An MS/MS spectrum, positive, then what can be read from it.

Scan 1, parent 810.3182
strong (>30%): 107.0496 [C7H7O+] 131.0494 [C9H7O+]
medium (5-30%): 103.0547 [C8H7+] 109.0289 [C6H5O2+] 335.1127 [C17H19O7+]
weak (<5%): 81.0342 95.0497 97.0290 127.0393 169.0498 [C8H9O4+]
-> Tentative composition C38H52NO18+. CE 27.5.

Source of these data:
Source given for the study: Bletilla striata
Instrument: Q Exactive
Study: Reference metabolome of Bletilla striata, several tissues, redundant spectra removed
